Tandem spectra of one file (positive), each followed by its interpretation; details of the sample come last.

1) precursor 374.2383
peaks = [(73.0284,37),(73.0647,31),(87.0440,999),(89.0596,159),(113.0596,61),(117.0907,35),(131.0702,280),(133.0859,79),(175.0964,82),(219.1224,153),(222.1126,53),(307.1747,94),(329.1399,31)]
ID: Ion formula probably C15H36NO9+. It comes off at 2.6 min.
Candidates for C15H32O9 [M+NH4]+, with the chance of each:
- COC(O)COCCOCCOCCOCCOCCOCCO: 0.41
- not listed: 0.59
Fragment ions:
- 307.1747 C14H27O7+ loss of CH9NO2
- 175.0964 C8H15O4+ loss of C7H21NO5
- 133.0859 C6H13O3+
- 131.0702 C6H11O3+
- 113.0596 C6H9O2+
- 89.0596 C4H9O2+
- 87.0440 C4H7O2+

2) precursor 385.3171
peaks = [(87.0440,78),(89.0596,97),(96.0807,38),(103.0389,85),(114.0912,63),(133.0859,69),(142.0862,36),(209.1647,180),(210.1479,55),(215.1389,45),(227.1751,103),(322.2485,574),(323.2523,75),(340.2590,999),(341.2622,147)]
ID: Mass differences fit C2H7N to 340.2590. Fragments with one fitting formula: 133.0859 C6H13O3+, 114.0912 C6H12NO+, 103.0389 C4H7O3+, 89.0596 C4H9O2+, 87.0440 C4H7O2+. Tentative formulas, best first: C20H41N4O3+, score 0.36. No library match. It comes off at 2.6 min.

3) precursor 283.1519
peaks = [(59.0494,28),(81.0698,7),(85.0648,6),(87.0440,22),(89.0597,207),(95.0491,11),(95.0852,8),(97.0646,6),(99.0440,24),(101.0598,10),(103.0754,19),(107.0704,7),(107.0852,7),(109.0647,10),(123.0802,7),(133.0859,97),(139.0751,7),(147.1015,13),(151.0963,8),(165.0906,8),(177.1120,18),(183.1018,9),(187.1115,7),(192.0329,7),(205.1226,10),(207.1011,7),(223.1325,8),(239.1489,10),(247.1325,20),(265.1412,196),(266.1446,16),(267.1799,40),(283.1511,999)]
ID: Ion C13H24NaO5+, likely [M+Na]+ of C13H24O5; structure open. This scan alone may not settle the call. It comes off at 2.6 min.
Fragment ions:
- 283.1511 C13H24NaO5+ (precursor)
- 265.1412 C13H22NaO4+ loss of H2O
- 205.1226 C13H17O2+ loss of H7NaO3
- 183.1018 C10H15O3+ loss of C3H9NaO2
- 177.1120 C8H17O4+ loss of C5H7NaO
- 147.1015 C7H15O3+ loss of C6H9NaO2
- 133.0859 C6H13O3+ loss of C7H11NaO2
- 109.0647 C7H9O+ loss of C6H15NaO4
- 103.0754 C5H11O2+ loss of C8H13NaO3
- 101.0598 C5H9O2+ loss of C8H15NaO3
- 99.0440 C5H7O2+ loss of C8H17NaO3
- 95.0491 C6H7O+ loss of C7H17NaO4
- 89.0597 C4H9O2+ loss of C9H15NaO3
- 87.0440 C4H7O2+ loss of C9H17NaO3
- 59.0494 C3H7O+

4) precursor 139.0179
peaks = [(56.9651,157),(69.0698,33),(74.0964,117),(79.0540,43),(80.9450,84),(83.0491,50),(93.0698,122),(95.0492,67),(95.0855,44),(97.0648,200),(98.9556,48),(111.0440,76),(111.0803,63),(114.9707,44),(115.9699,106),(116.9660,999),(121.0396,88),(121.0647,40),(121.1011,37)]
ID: Formula: undetermined. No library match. It comes off at 2.6 min.

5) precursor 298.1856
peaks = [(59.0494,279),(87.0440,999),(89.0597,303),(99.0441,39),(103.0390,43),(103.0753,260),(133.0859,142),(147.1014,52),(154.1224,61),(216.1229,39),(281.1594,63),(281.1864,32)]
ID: Ion C12H28NO7+, likely [M+NH4]+ of C12H24O7; structure open. It comes off at 2.6 min.
Candidates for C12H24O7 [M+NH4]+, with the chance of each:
- COCCOCCOCCOCCOCC(=O)OC: 0.12
- COCCOCCOCCOCC(=O)OCCOC (in silico): 0.09
- not listed: 0.79
Fragment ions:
- 281.1594 C12H25O7+ loss of NH3
- 154.1224 C9H16NO+ loss of C3H12O6
- 147.1014 C7H15O3+ loss of C5H13NO4
- 133.0859 C6H13O3+ loss of C6H15NO4
- 103.0753 C5H11O2+ loss of C7H17NO5
- 103.0390 C4H7O3+ loss of C8H21NO4
- 89.0597 C4H9O2+
- 87.0440 C4H7O2+
- 59.0494 C3H7O+

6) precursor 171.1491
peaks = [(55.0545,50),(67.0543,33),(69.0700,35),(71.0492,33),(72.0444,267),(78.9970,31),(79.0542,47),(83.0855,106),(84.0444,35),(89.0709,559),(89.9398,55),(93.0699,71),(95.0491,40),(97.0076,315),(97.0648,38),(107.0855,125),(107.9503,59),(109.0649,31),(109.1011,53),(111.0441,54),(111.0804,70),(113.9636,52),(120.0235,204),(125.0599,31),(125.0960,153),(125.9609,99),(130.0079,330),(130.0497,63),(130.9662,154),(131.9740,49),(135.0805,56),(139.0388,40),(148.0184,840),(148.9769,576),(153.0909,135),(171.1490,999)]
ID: Ion formula probably C9H19N2O+. This scan alone may not settle the call. Some main peaks are unassigned, so the spectrum may be mixed. It comes off at 2.6 min.

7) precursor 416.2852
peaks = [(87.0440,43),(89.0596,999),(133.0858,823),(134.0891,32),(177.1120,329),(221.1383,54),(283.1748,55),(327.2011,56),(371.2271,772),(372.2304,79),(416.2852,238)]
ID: Ion C18H42NO9+, likely [M+NH4]+ of C18H38O9; structure open. Class: Organooxygen compounds. It comes off at 2.6 min.
Candidates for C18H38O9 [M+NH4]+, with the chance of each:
- 3,6,9,12,15,18,21,24-octaoxahexacosan-1-ol, CCOCCOCCOCCOCCOCCOCCOCCOCCO: 0.41
- not listed: 0.59
Fragment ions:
- 416.2852 C18H42NO9+ (precursor)
- 371.2271 C16H35O9+ loss of C2H7N
- 327.2011 C14H31O8+ loss of C4H11NO
- 283.1748 C12H27O7+ loss of C6H15NO2
- 221.1383 C10H21O5+ loss of C8H21NO4
- 177.1120 C8H17O4+
- 133.0858 C6H13O3+
- 89.0596 C4H9O2+
- 87.0440 C4H7O2+

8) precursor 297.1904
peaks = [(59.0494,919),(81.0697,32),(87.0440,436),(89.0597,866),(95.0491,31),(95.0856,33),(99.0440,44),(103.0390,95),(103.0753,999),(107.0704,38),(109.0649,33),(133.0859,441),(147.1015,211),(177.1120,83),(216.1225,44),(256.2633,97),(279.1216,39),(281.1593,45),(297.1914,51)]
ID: Tentatively hexaethylene glycol monomethyl ether, COCCOCCOCCOCCOCCOCCO (C13H28O7, [M+H]+). Class: Organooxygen compounds. It comes off at 2.7 min.
Candidates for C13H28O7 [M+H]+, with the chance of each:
- hexaethylene glycol monomethyl ether, COCCOCCOCCOCCOCCOCCO: 0.70
- not listed: 0.30
Fragment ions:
- 297.1914 C13H29O7+ (precursor)
- 281.1593 C12H25O7+ loss of CH4
- 177.1120 C8H17O4+ loss of C5H12O3
- 147.1015 C7H15O3+ loss of C6H14O4
- 133.0859 C6H13O3+ loss of C7H16O4
- 103.0753 C5H11O2+ loss of C8H18O5
- 103.0390 C4H7O3+ loss of C9H22O4
- 99.0440 C5H7O2+ loss of C8H22O5
- 89.0597 C4H9O2+
- 87.0440 C4H7O2+
- 59.0494 C3H7O+

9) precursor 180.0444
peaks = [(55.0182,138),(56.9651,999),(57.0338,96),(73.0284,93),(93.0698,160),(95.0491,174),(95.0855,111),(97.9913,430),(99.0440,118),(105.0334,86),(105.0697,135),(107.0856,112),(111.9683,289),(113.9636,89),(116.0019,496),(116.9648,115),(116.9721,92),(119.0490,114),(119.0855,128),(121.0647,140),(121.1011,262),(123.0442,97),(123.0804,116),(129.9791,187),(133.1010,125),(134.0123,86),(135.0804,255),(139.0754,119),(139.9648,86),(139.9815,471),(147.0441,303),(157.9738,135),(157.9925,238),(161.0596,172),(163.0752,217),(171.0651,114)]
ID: Fragments with one fitting formula: 105.0697 C8H9+, 73.0284 C3H5O2+, 57.0338 C3H5O+, 55.0182 C3H3O+. Formula: undetermined. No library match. It comes off at 2.7 min.

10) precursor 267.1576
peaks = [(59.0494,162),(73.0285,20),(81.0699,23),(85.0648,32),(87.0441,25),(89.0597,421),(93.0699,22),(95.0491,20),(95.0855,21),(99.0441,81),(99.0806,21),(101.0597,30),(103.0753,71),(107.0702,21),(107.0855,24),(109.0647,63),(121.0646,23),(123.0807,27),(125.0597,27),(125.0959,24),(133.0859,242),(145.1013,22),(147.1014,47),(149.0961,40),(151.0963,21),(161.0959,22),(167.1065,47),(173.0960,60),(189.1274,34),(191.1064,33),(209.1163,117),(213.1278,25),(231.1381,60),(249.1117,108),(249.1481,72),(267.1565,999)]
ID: Mass differences fit H2O to 249.1481. Fragments with one fitting formula: 151.0963 C6H15O4+, 149.0961 C10H13O+, 147.1014 C7H15O3+, 145.1013 C11H13+, 133.0859 C6H13O3+, 125.0959 C8H13O+, 125.0597 C7H9O2+, 123.0807 C8H11O+, 121.0646 C8H9O+, 109.0647 C7H9O+, 107.0855 C8H11+, 103.0753 C5H11O2+, 101.0597 C5H9O2+, 99.0441 C5H7O2+, 95.0855 C7H11+, 93.0699 C7H9+, 89.0597 C4H9O2+, 87.0441 C4H7O2+, 85.0648 C5H9O+, 81.0699 C6H9+, 59.0494 C3H7O+. Possible markers: 133.0859 (polyethylene glycol unit), 89.0597 (polyethylene glycol unit). Formula: undetermined. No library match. It comes off at 2.7 min.

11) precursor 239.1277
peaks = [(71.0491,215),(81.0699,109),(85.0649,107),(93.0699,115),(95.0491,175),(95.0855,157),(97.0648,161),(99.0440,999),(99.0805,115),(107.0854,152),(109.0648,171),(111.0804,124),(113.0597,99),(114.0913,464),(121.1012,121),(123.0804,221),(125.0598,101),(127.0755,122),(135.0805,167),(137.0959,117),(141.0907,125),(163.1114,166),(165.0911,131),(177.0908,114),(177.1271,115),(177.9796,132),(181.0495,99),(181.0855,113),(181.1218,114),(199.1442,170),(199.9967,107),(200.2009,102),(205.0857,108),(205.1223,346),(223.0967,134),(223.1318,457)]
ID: Ion C13H19O4+, likely [M+H]+ of C13H18O4; structure open. This scan alone may not settle the call. It comes off at 2.7 min.
Fragment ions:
- 223.0967 C12H15O4+ loss of CH4
- 205.0857 C12H13O3+ loss of CH6O
- 181.1218 C11H17O2+ loss of C2H2O2
- 181.0855 C10H13O3+ loss of C3H6O
- 181.0495 C9H9O4+ loss of C4H10
- 177.1271 C12H17O+ loss of CH2O3
- 177.0908 C11H13O2+ loss of C2H6O2
- 165.0911 C10H13O2+ loss of C3H6O2
- 163.1114 C11H15O+ loss of C2H4O3
- 141.0907 C8H13O2+ loss of C5H6O2
- 137.0959 C9H13O+ loss of C4H6O3
- 135.0805 C9H11O+ loss of C4H8O3
- 127.0755 C7H11O2+ loss of C6H8O2
- 125.0598 C7H9O2+ loss of C6H10O2
- 123.0804 C8H11O+ loss of C5H8O3
- 121.1012 C9H13+ loss of C4H6O4
- 113.0597 C6H9O2+ loss of C7H10O2
- 111.0804 C7H11O+ loss of C6H8O3
- 109.0648 C7H9O+ loss of C6H10O3
- 107.0854 C8H11+ loss of C5H8O4
- 99.0805 C6H11O+ loss of C7H8O3
- 99.0440 C5H7O2+ loss of C8H12O2
- 97.0648 C6H9O+ loss of C7H10O3
- 95.0855 C7H11+ loss of C6H8O4
- 95.0491 C6H7O+ loss of C7H12O3
- 93.0699 C7H9+ loss of C6H10O4
- 85.0649 C5H9O+ loss of C8H10O3
- 81.0699 C6H9+ loss of C7H10O4
- 71.0491 C4H7O+ loss of C9H12O3

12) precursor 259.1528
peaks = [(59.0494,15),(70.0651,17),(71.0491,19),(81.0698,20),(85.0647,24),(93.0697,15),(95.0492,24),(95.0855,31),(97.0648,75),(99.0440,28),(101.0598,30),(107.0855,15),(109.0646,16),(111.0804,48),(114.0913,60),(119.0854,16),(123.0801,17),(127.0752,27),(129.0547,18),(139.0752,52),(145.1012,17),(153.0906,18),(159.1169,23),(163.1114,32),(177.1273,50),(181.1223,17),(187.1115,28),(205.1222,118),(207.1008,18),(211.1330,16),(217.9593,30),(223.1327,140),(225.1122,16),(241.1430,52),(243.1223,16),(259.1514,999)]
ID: Mass differences fit H2O to 241.1430, 2 H2O to 223.1327, 3 H2O to 205.1222. Fragments with one fitting formula: 159.1169 C12H15+, 145.1012 C11H13+, 129.0547 C6H9O3+, 127.0752 C7H11O2+, 123.0801 C8H11O+, 119.0854 C9H11+, 114.0913 C6H12NO+, 111.0804 C7H11O+, 109.0646 C7H9O+, 107.0855 C8H11+, 101.0598 C5H9O2+, 99.0440 C5H7O2+, 97.0648 C6H9O+, 95.0855 C7H11+, 95.0492 C6H7O+, 93.0697 C7H9+, 85.0647 C5H9O+, 81.0698 C6H9+, 71.0491 C4H7O+, 70.0651 C4H8N+, 59.0494 C3H7O+. Formula: undetermined. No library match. It comes off at 2.7 min.

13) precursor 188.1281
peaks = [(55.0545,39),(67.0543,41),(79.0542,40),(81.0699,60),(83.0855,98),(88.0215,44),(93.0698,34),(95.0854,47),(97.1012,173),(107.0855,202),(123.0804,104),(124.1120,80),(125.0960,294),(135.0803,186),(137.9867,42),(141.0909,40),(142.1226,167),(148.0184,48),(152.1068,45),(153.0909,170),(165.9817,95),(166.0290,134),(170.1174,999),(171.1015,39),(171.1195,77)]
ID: Tentatively 9-amino-9-oxononanoic acid, NC(=O)CCCCCCCC(=O)O (C9H17NO3, [M+H]+). It comes off at 2.7 min.
Candidates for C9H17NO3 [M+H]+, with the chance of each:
- 9-amino-9-oxononanoic acid, NC(=O)CCCCCCCC(=O)O: 0.50
- 8-amino-7-oxononanoic acid, CC(N)C(=O)CCCCCC(=O)O: 0.07
- 8-amino-2-methyl-8-oxooctanoic acid, CC(CCCCCC(N)=O)C(=O)O: 0.05
- not listed: 0.38
Fragment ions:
- 170.1174 C9H16NO2+ loss of H2O
- 153.0909 C9H13O2+ loss of H2O + NH3
- 152.1068 C9H14NO+ loss of 2 H2O
- 142.1226 C8H16NO+ loss of CH2O2
- 135.0803 C9H11O+ loss of 2 H2O + NH3
- 125.0960 C8H13O+ loss of CH5NO2
- 124.1120 C8H14N+ loss of CH2O2 + H2O
- 123.0804 C8H11O+ loss of CH7NO2
- 107.0855 C8H11+ loss of CH7NO3
- 97.1012 C7H13+ loss of C2H5NO3
- 95.0854 C7H11+ loss of C2H7NO3
- 83.0855 C6H11+ loss of C3H7NO3
- 81.0699 C6H9+ loss of C3H9NO3
- 79.0542 C6H7+ loss of C3H11NO3
- 67.0543 C5H7+ loss of C4H11NO3

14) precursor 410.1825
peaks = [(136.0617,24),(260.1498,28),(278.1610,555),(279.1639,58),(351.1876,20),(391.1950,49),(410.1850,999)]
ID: Formula: undetermined. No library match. It comes off at 2.7 min.

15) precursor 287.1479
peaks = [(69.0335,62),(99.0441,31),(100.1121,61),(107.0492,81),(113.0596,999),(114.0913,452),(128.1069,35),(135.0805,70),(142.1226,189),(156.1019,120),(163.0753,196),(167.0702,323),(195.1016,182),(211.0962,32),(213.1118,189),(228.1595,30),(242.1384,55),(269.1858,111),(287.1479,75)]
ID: Ion C14H23O6+, likely [M+H]+ of C14H22O6; structure open. This scan alone may not settle the call. It comes off at 2.7 min.
Candidates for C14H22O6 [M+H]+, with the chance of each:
- C=C(C)C(=O)OCCOCCOCCOC(=O)C(=C)C: 0.38
- not listed: 0.62
Fragment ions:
- 287.1479 C14H23O6+ (precursor)
- 213.1118 C11H17O4+ loss of C3H6O2
- 195.1016 C11H15O3+ loss of C3H8O3
- 167.0702 C9H11O3+ loss of C5H12O3
- 135.0805 C9H11O+ loss of C5H12O5
- 113.0596 C6H9O2+ loss of C8H14O4
- 107.0492 C7H7O+ loss of C7H16O5
- 69.0335 C4H5O+

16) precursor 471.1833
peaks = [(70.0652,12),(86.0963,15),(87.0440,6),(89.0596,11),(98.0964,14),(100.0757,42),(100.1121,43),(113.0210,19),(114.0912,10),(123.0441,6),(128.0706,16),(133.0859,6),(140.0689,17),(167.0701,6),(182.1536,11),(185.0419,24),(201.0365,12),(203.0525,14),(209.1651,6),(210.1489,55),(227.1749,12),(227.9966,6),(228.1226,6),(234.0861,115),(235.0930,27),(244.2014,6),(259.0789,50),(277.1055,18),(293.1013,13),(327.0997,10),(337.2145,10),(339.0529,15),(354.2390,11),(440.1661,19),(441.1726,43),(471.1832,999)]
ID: Mass differences fit CH2O to 441.1726. Fragments with one fitting formula: 133.0859 C6H13O3+, 128.0706 C6H10NO2+, 123.0441 C7H7O2+, 114.0912 C6H12NO+, 100.1121 C6H14N+, 100.0757 C5H10NO+, 98.0964 C6H12N+, 89.0596 C4H9O2+, 87.0440 C4H7O2+, 86.0963 C5H12N+, 70.0652 C4H8N+. Formula: undetermined. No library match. It comes off at 2.7 min.

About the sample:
Source given for the study: built environment
Acquired on: Q Exactive
Sample metadata: setting: research building; material: cloth surface swab; surface location: floor_lab; method: C18 positive ESI Q Exactive Plus; extract: 50% ethanol
Title: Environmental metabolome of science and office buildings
